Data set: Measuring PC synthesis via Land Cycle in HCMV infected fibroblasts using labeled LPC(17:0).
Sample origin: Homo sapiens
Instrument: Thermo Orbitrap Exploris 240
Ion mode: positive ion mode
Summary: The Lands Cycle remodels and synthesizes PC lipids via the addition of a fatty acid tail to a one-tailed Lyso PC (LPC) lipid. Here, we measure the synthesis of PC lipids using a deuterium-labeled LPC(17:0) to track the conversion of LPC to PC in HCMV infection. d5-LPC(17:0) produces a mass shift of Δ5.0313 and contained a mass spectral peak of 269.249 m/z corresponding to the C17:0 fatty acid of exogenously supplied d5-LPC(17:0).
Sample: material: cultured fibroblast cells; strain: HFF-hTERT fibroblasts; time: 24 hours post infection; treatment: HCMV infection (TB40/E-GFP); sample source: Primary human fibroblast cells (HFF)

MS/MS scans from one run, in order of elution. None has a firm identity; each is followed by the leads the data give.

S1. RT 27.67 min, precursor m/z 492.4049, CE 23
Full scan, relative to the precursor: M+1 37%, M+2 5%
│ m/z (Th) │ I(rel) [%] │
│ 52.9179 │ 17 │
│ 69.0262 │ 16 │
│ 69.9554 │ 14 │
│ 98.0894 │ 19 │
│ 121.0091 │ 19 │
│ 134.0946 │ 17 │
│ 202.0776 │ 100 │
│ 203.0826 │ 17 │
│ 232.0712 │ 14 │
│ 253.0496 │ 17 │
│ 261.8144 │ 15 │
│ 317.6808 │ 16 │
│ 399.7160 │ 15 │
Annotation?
Tentative composition C30H54NO4+. A better scan would help confirm this.

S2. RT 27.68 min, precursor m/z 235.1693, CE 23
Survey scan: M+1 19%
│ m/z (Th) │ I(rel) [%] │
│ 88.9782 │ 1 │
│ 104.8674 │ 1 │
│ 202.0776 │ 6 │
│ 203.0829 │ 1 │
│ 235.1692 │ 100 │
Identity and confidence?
Tentative composition C15H23O2+. A better scan would help confirm this.

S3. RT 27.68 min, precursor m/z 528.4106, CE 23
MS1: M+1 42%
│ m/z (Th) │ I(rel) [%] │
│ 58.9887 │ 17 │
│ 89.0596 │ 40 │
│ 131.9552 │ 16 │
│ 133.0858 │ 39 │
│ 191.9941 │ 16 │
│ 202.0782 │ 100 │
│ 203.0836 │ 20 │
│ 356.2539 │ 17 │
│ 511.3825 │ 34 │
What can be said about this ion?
Ion C26H58NO9+, likely [M+NH4]+ of C26H54O9; structure open.

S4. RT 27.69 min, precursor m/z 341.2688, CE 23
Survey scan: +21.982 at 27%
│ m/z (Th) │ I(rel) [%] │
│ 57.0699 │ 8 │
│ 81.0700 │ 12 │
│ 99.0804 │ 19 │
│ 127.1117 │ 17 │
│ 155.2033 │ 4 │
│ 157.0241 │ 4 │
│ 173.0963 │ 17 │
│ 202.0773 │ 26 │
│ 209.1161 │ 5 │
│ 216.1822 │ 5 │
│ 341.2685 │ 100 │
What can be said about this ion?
Composition C20H37O4+; not identified further.
Peak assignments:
- 341.2685 C20H37O4+ precursor
- 173.0963 C12H13O+
- 127.1117 C8H15O+
- 99.0804 C6H11O+
- 81.0700 C6H9+
- 57.0699 C4H9+

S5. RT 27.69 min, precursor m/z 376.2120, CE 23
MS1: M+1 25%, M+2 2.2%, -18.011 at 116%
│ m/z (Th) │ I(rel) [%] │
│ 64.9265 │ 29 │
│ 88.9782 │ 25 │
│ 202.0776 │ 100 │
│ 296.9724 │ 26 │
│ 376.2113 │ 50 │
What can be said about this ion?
Tentative composition C21H30NO5+.

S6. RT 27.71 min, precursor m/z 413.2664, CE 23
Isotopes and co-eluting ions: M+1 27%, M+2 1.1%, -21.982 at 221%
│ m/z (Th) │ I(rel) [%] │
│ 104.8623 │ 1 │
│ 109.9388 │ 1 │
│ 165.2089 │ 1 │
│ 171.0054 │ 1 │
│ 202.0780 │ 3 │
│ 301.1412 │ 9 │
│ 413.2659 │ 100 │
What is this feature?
Tentatively Dioctyl Phthalate, CCCCCCCCOC(=O)c1ccccc1C(=O)OCCCCCCCC or a related isomer (C24H38O4, [M+Na]+).
Peak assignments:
- 413.2659 C24H38NaO4+ precursor
- 301.1412 C16H22NaO4+
Chance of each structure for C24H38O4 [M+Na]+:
- Dioctyl Phthalate, CCCCCCCCOC(=O)c1ccccc1C(=O)OCCCCCCCC, p=0.53
- Diisooctyl phthalate, CC(C)CCCCCOC(=O)c1ccccc1C(=O)OCCCCCC(C)C, p=0.09
- CCCCCCC(C)OC(=O)c1ccccc1C(=O)OC(C)CCCCCC, p=0.04
- something else, p=0.34

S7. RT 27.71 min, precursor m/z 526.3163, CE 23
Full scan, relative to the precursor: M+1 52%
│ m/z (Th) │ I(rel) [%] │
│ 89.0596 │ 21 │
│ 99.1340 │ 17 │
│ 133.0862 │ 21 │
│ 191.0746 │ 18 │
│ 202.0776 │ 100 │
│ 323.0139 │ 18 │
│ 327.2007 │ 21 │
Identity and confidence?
Unknown.

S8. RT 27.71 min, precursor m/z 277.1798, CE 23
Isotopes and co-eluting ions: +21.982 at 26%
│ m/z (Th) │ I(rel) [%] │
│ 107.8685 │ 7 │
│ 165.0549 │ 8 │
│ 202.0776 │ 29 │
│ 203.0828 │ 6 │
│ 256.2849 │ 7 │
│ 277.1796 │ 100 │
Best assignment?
Tentative composition C17H25O3+. A better scan would help confirm this.

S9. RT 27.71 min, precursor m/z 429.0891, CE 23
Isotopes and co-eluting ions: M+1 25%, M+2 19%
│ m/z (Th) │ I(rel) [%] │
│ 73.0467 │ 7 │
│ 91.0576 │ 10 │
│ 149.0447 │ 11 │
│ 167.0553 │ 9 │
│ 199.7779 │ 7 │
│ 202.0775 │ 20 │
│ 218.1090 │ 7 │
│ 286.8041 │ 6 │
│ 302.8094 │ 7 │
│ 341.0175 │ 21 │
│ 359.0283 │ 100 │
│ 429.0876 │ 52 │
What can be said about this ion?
Likely siloxane background ion.

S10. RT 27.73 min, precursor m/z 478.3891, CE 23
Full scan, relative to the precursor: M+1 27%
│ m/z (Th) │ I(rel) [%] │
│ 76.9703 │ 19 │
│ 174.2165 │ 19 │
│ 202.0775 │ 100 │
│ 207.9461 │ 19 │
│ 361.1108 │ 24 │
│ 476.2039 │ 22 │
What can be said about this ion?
Tentative composition C29H52NO4+. Some main peaks are unassigned, so the spectrum may be mixed.

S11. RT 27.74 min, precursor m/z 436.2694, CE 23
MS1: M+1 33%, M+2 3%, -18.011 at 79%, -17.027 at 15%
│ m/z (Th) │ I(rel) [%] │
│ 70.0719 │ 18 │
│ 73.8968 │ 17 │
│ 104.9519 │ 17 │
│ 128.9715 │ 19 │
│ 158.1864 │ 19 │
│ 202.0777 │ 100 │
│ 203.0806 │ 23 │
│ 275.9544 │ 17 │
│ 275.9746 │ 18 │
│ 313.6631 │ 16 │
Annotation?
Tentative composition C24H38NO6+. Some main peaks are unassigned, so the spectrum may be mixed.

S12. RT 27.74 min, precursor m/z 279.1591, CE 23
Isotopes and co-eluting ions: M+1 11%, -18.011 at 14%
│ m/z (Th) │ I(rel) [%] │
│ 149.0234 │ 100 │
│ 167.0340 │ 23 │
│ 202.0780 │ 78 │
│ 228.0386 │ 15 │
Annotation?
Ion C16H23O4+, likely [M+H]+ of C16H22O4; structure open. Likely class: Benzene and substituted derivatives.
Peak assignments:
- 167.0340 C8H7O4+
- 149.0234 C8H5O3+
Chance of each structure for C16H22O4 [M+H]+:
- Diisobutyl phthalate, CC(C)COC(=O)c1ccccc1C(=O)OCC(C)C, p=0.30
- Octyl hydrogen phthalate, CCCCCCCCOC(=O)c1ccccc1C(=O)O, p=0.05
- Dibutyl phthalate, CCCCOC(=O)c1ccccc1C(=O)OCCCC, p=0.04
- something else, p=0.61

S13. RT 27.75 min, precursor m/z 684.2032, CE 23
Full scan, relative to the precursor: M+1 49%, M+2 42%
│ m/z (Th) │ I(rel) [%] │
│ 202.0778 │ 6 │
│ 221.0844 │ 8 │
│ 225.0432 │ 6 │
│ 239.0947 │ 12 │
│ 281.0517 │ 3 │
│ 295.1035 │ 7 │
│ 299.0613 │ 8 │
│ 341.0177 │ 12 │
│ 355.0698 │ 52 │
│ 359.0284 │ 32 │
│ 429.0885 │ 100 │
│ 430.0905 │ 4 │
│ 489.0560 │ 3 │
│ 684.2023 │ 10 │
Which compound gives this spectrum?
Likely siloxane background ion.

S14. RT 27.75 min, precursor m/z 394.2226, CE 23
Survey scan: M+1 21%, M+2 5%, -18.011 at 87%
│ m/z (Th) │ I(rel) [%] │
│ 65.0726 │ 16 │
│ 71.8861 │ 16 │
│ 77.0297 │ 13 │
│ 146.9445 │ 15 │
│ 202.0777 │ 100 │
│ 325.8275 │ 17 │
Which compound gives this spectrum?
Ranked ion formulas (unconfirmed): C21H32NO6+ 0.10.

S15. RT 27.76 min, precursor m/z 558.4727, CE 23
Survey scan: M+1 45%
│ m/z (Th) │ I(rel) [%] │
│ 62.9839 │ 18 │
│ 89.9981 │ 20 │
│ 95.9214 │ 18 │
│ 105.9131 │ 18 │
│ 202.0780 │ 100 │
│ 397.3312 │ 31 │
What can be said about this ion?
Tentative composition C32H64NO6+.
